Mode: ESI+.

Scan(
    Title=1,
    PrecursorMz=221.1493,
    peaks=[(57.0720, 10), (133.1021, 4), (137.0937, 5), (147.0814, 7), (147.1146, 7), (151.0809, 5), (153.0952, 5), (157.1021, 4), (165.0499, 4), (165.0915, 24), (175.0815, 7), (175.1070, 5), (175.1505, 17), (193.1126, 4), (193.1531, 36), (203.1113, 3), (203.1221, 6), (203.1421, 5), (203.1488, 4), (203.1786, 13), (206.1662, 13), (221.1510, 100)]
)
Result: Tentative composition C12H22NaO2+. This ion alone may not settle the call. It comes off at 878 s.

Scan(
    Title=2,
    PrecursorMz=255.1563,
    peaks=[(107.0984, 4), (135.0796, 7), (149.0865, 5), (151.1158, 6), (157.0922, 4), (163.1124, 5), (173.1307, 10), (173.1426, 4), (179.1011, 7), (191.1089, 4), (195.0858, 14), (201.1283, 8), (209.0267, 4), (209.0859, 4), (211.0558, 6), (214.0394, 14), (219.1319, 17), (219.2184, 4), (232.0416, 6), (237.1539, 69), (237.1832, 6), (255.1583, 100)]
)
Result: No annotation. It comes off at 880 s.

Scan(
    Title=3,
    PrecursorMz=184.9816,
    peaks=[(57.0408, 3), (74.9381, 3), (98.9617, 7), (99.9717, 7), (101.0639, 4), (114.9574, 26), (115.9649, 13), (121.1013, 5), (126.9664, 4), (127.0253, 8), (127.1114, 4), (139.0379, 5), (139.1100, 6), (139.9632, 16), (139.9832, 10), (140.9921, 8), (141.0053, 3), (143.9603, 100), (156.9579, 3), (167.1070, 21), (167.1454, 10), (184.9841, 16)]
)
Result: Likely inorganic or metal-containing ion. Confidence 0.80. It comes off at 881 s.

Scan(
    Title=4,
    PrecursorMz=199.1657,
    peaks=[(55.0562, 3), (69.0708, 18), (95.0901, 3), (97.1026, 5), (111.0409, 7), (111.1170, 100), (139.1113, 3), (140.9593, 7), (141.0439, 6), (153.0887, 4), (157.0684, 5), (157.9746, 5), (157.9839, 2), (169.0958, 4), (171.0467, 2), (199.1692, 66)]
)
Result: Unassigned. It comes off at 881 s.

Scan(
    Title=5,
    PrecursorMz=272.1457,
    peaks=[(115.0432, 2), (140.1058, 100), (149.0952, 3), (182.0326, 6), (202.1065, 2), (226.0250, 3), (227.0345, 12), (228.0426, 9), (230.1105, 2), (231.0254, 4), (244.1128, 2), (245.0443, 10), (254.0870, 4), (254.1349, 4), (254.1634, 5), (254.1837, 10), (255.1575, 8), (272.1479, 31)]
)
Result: Mass differences fit C5H8O4 to 140.1058. Candidate ion formulas, none certain: C13H22NO5+ 0.14. It comes off at 882 s.

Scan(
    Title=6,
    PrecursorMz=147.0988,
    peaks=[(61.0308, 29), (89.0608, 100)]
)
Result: Tentative composition C7H15O3+. Confidence 0.52. It comes off at 883 s.
Annotated peaks: m/z 89.0608 C4H9O2+ (loss of C3H6O)

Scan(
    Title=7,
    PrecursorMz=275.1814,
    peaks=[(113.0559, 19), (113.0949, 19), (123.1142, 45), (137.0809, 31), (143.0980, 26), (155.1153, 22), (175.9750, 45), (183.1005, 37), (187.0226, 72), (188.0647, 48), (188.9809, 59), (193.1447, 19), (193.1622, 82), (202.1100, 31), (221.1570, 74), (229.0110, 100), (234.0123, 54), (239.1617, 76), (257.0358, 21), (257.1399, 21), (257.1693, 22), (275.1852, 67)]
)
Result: Tentative composition C14H27O5+. This ion alone may not settle the call. Some main peaks are unassigned, so the spectrum may be mixed. It comes off at 886 s.

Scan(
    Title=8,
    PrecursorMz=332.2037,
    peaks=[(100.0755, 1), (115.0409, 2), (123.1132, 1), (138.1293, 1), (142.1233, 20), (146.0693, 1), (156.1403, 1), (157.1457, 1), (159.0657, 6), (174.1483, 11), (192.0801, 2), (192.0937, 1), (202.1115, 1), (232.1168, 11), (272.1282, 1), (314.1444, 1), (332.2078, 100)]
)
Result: Tentative composition C16H30NO6+. Confidence 0.83. It comes off at 886 s.
Annotated peaks: m/z 100.0755 C5H10NO+; m/z 115.0409 C5H7O3+; m/z 142.1233 C8H16NO+; m/z 156.1403 C9H18NO+; m/z 159.0657 C7H11O4+; m/z 174.1483 C9H20NO2+; m/z 232.1168 C10H18NO5+; m/z 332.2078 precursor

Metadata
Species: Aspergillus sydowii
MS platform: TripleTOF 5600
Strain: EXF-12860
Time: 4 days
Material: culture supernatant
Treatment: 1 M NaCl (optimal)
Method: TripleTOF 5600+ positive, Phenyl-Hexyl nanoLC
Data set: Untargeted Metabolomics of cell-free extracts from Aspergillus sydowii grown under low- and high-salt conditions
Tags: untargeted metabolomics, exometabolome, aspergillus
